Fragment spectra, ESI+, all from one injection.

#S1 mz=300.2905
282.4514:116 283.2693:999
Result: Composition C18H38NO2+; not identified further. A better scan would help confirm this. Much of the strong signal is not assigned to this ion. Observed at 8.7 min.

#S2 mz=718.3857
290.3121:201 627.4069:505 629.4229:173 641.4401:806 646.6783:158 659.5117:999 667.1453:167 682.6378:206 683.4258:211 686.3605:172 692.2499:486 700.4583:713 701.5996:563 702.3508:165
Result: Ion formula probably C35H62NO10P2+. Another ion of the same compound would help confirm this. Much of the strong signal is not assigned to this ion. Observed at 8.4 min.

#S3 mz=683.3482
181.0269:161[C5H10O5P+] 227.0482:32 259.1107:70[C12H20O4P+] 283.1107:107[C14H20O4P+] 313.1215:260 353.1894:32 369.1844:999 383.2000:56[C20H32O5P+] 543.1935:306[C25H37O9P2+] 571.2245:336[C27H41O9P2+] 599.2567:313[C29H45O9P2+ (loss of C6H12)] 627.2872:822[C31H49O9P2+ (loss of C4H8)] 655.3199:98[C33H53O9P2+ (loss of C2H4)] 683.3504:506[precursor]
Result: Ion formula probably C35H57O9P2+. Another ion of the same compound would help confirm this. Confidence 0.73. Observed at 8.5 min.

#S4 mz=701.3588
127.0160:394[C2H8O4P+] 179.0476:65[C6H12O4P+] 189.0318:129[C7H10O4P+] 197.0582:120[C6H14O5P+] 227.0690:808[C7H16O6P+] 241.0635:215[C11H14O4P+] 245.0948:378[C11H18O4P+] 301.1575:33 307.1106:100[C16H20O4P+] 359.1423:96 363.1735:428 401.2106:999[C20H34O6P+] 419.2366:98[C24H36O4P+] 575.3517:630[C33H52O6P+]
Result: Ion formula probably C35H59O10P2+. Confidence 0.56. Observed at 8.8 min.

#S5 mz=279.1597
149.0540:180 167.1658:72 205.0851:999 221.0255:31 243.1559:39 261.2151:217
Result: Ion formula probably C16H23O4+. Observed at 8.3 min.

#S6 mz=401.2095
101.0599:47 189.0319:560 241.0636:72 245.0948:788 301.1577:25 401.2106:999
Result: Small ions: 101.0599 C5H9O2+. Candidate ion formulas, none certain: C20H34O6P+, score 0.49. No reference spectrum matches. Observed at 8.6 min.

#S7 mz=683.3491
181.0267:178[C5H10O5P+] 227.0479:33 259.1103:79[C12H20O4P+] 283.1105:131[C14H20O4P+] 313.1212:292[C15H22O5P+] 339.1735:30 369.1841:999 487.1304:34 543.1930:341[C25H37O9P2+] 571.2238:351[C27H41O9P2+] 599.2559:331[C29H45O9P2+ (loss of C6H12)] 627.2865:790[C31H49O9P2+ (loss of C4H8)] 655.3187:93[C33H53O9P2+ (loss of C2H4)] 683.3497:416[precursor]
Result: Ion formula probably C35H57O9P2+. Another ion of the same compound would help confirm this. Confidence 0.66. Observed at 9.3 min.

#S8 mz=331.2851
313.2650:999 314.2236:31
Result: Ion formula probably C19H39O4+. A better scan would help confirm this. Much of the strong signal is not assigned to this ion. Observed at 9.6 min.

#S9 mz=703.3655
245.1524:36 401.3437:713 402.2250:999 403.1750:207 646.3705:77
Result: Ion formula probably C35H59O10P2+. The selected precursor is its M+2 isotope peak. Observed at 8.5 min.

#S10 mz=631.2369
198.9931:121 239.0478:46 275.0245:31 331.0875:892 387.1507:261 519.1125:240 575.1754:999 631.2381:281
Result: Mass differences fit C4H8 to 575.1754. Candidate ion formulas, none certain: C36H41O6P2+, score 0.15. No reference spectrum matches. Observed at 9.3 min.

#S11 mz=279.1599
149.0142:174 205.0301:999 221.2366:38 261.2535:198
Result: Composition C16H23O4+; not identified further. A better scan would help confirm this. Much of the strong signal is not assigned to this ion. Observed at 9.0 min.

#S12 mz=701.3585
189.0319:132[C7H10O4P+] 241.0637:211[C11H14O4P+] 245.0949:362[C11H18O4P+] 301.1576:31 401.2106:999[C20H34O6P+]
Result: Ion formula probably C35H59O10P2+. Confidence 0.75. Observed at 8.5 min.

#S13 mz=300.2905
95.0856:115[C7H11+] 97.1013:39[C7H13+] 109.1014:93[C8H13+] 123.1173:49[C9H15+] 137.1331:30 239.2378:105[C16H31O+ (loss of C2H7NO)] 282.2804:277[C18H36NO+ (loss of H2O)] 283.2643:949[C18H35O2+ (loss of NH3)] 300.2908:999[precursor]
Result: [M+H]+ of C18H37NO2; probably Palmitoylethanolamide, CCCCCCCCCCCCCCCC(=O)NCCO or a near isomer. Likely class: Organonitrogen compounds. Confidence 0.74. Observed at 8.7 min.
Candidates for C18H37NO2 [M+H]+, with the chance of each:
74% Palmitoylethanolamide, CCCCCCCCCCCCCCCC(=O)NCCO
4% 2-aminoethyl hexadecanoate, CCCCCCCCCCCCCCCC(=O)OCCN
22% other

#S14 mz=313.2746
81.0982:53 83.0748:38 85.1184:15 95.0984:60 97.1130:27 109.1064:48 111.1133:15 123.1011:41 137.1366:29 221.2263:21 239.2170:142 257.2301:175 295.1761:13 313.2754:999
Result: Ion formula probably C19H37O3+. A better scan would help confirm this. Observed at 9.5 min.

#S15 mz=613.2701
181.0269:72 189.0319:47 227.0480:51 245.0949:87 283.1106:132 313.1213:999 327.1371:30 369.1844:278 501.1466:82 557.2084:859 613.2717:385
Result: Mass differences fit C4H8 to 557.2084. Candidate ion formulas, none certain: C30H47O9P2+, score 0.17. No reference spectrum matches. Observed at 8.7 min.

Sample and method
Source: Homo sapiens
MS platform: LTQ Velos ETD
Sample metadata: material: cerebrospinal fluid; method: LC-MS/MS lipidomics, positive mode; clinical group: reference population, no known metabolic disease
Project: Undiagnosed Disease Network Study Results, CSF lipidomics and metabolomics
